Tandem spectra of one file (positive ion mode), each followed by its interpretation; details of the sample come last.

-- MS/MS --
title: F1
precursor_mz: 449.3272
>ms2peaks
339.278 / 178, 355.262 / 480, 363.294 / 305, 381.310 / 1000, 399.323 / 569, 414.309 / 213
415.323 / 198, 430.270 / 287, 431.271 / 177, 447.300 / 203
No confident formula. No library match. Eluted at 22.8 min.

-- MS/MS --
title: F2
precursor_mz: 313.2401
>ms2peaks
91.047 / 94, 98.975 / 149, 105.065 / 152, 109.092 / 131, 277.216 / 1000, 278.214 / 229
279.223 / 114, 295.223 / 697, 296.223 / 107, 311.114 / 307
Ion formula probably C18H33O4+. A better scan would help confirm this. Much of the strong signal is not assigned to this ion. Eluted at 22.9 min.

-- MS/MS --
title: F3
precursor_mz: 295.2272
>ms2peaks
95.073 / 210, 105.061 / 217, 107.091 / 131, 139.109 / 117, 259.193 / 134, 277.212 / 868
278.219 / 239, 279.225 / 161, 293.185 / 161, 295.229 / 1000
Ion formula probably C18H31O3+. Much of the strong signal is not assigned to this ion. Eluted at 22.9 min.

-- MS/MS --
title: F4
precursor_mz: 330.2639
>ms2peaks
95.079 / 58, 105.064 / 64, 109.096 / 57, 277.216 / 424 [C18H29O2+ (2 H2O + NH3 lost)], 278.218 / 92, 279.230 / 153
295.226 / 1000 [C18H31O3+ (H2O + NH3 lost)], 296.231 / 191, 313.240 / 58 [C18H33O4+ (NH3 lost)], 328.319 / 59
Ion formula probably C18H36NO4+. Another ion of the same compound would help confirm this. Estimated probability 0.83. Eluted at 22.9 min.

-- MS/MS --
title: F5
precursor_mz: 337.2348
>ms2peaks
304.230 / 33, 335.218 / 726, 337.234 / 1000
Ion formula probably C18H34NaO4+. Eluted at 23.0 min.

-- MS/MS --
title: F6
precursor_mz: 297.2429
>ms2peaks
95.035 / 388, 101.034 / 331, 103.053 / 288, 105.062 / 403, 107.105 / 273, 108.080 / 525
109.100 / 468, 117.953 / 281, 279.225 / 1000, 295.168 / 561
Ion formula probably C18H33O3+. Much of the strong signal is not assigned to this ion. Eluted at 23.0 min.

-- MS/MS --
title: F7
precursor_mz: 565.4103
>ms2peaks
337.251 / 126, 493.365 / 69 [C33H49O3+ (H8O4 lost)], 511.375 / 1000 [C33H51O4+ (3 H2O lost)], 512.378 / 342, 513.377 / 54 [C29H53O7+ (C4H4 lost)], 529.388 / 361 [C33H53O5+ (2 H2O lost)]
530.388 / 123
Ion C33H57O7+, likely [M+H]+ of C33H56O7; structure open. Estimated probability 0.73. Eluted at 23.1 min.

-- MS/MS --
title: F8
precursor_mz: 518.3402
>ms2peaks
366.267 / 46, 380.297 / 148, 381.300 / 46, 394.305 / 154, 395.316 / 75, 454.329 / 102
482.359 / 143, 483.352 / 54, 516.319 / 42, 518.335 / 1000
No confident formula. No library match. Eluted at 23.2 min.

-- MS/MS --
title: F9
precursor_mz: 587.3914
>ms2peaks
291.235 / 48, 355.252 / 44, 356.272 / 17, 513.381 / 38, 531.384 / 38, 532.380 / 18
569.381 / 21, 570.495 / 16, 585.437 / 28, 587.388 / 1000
The ion is C33H56NaO7+. Another ion of the same compound would help confirm this. Eluted at 23.2 min.

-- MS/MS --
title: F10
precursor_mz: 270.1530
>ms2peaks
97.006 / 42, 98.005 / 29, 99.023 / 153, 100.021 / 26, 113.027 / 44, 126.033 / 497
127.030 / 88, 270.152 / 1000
Tentative formulas, best first: C14H24NO2S+ 0.38. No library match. Eluted at 23.2 min.

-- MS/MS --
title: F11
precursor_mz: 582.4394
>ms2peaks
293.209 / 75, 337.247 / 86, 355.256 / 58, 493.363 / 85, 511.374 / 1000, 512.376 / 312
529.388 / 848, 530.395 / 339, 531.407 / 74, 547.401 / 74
Ion formula probably C33H60NO7+. Eluted at 23.2 min.

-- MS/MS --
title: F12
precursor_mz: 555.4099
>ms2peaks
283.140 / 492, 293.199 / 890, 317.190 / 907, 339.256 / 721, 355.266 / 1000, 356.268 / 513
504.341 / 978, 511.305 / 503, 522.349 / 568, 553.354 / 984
Ion formula probably C28H59O10+. Another ion of the same compound would help confirm this. Much of the strong signal is not assigned to this ion. Eluted at 23.4 min.

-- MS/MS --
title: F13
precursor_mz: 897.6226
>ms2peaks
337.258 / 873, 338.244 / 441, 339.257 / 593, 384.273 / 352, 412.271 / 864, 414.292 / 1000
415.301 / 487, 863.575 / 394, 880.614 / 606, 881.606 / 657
No confident formula. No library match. Eluted at 23.6 min.

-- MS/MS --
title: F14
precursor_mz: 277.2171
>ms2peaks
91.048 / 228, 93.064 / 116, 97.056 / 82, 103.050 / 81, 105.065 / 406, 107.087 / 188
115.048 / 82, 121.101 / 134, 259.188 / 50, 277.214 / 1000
No confident formula. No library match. Eluted at 23.7 min.

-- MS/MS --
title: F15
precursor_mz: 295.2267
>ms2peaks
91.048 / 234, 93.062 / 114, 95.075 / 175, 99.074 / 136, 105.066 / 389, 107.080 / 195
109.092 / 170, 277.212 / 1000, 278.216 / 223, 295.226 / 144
Ion C18H31O3+, likely [M+H]+ of C18H30O3; structure open. Much of the strong signal is not assigned to this ion. Eluted at 23.7 min.

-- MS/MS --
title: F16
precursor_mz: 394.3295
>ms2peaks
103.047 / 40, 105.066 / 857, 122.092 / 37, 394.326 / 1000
Ion formula probably C22H45NNaO3+. Another ion of the same compound would help confirm this. Eluted at 23.9 min.

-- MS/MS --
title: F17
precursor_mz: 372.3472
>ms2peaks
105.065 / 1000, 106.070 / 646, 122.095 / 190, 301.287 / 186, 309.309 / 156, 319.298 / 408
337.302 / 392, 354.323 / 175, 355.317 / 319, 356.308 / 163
Ion formula probably C22H46NO3+. Much of the strong signal is not assigned to this ion. Eluted at 24.0 min.

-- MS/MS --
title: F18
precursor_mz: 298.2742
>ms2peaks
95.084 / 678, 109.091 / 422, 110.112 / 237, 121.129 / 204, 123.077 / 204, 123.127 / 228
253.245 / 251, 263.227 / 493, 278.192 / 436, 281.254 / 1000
The ion is C18H36NO2+. Much of the strong signal is not assigned to this ion. Eluted at 24.1 min.

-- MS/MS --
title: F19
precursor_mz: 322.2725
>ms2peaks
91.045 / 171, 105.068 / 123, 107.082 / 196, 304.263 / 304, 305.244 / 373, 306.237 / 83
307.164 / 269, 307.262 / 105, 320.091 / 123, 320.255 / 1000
Neutral losses: NH3 to 305.244, H2O to 304.263. No confident formula. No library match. Eluted at 24.1 min.

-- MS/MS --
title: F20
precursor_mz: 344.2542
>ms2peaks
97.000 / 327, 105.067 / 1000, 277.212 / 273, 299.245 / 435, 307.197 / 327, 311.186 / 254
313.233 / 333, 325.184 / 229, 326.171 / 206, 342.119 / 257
No confident formula. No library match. Eluted at 24.1 min.

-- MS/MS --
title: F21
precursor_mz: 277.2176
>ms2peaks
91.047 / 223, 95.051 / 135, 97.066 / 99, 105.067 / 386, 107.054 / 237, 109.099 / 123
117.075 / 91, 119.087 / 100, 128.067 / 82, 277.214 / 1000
No confident formula. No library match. Eluted at 24.3 min.

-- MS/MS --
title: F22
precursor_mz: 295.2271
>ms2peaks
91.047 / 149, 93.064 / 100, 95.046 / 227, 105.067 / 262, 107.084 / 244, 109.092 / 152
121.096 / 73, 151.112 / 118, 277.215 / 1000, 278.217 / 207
The ion is C18H31O3+. Much of the strong signal is not assigned to this ion. Eluted at 24.3 min.

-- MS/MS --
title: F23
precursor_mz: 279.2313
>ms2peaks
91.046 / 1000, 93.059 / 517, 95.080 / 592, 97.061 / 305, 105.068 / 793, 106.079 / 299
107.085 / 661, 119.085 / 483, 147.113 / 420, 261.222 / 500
By mass alone: 107.085 C8H11+. No confident formula. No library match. Eluted at 24.7 min.

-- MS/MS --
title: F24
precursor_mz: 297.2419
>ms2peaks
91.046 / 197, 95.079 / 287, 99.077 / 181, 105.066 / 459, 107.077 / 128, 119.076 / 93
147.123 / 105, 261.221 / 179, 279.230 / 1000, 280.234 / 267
Ion C18H33O3+, likely [M+H]+ of C18H32O3; structure open. Much of the strong signal is not assigned to this ion. Eluted at 24.7 min.

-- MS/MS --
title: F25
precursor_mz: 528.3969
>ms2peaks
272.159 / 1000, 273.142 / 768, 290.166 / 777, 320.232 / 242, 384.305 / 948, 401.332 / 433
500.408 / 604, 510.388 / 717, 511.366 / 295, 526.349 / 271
Neutral losses: H2O to 510.388. No confident formula. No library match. Eluted at 24.8 min.

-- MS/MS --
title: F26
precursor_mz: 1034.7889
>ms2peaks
337.250 / 281 [C24H33O+], 455.350 / 858 [C30H47O3+], 456.353 / 261, 473.360 / 435 [C30H49O4+], 474.368 / 142, 509.380 / 148 [C37H49O+]
526.406 / 1000, 527.411 / 338, 531.360 / 144, 1017.749 / 101
Ion C60H108NO12+, likely [2M+NH4]+ of C30H52O6; structure open. Another ion of the same compound would help confirm this. Estimated probability 0.84. Eluted at 25.1 min.

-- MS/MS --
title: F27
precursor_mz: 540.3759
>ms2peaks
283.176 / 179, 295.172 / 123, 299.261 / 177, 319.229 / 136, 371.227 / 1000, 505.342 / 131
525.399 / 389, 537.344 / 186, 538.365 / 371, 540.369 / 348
No confident formula. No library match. Eluted at 25.1 min.

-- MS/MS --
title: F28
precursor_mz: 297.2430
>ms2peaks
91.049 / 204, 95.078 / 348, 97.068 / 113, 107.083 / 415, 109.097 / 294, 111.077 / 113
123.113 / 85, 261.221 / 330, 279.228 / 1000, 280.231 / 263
Ion C18H33O3+, likely [M+H]+ of C18H32O3; structure open. Much of the strong signal is not assigned to this ion. Eluted at 25.2 min.

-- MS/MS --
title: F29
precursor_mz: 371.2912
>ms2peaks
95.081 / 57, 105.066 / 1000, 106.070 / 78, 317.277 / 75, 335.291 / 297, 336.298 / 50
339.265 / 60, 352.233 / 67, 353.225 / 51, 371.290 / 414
Tentative formulas, best first: C20H39N2O4+ 0.30. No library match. Eluted at 25.4 min.

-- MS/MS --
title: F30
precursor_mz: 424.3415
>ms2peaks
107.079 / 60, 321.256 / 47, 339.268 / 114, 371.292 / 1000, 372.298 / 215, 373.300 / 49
Tentative formulas, best first: C25H46NO4+ 0.60. Assuming C25H46NO4+: main product ions: 371.292 C25H39O2+, 339.268 C24H35O+, 321.256 C24H33+. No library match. Eluted at 25.4 min.

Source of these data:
Species: Niallia circulans
Instrument: micrOTOF-Q II
Preparation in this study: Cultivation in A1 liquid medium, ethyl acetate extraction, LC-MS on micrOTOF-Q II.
Study design: Marine bacterial isolates were grown in A1 liquid medium and extracted with ethyl acetate for molecular networking. The runs cover different isolates plus a medium control.
Extract: ethyl acetate
Medium: A1 liquid medium
Material: culture extract
Dataset: Dataset Creation from GNPS Molcular Networking - LOTE03
MassIVE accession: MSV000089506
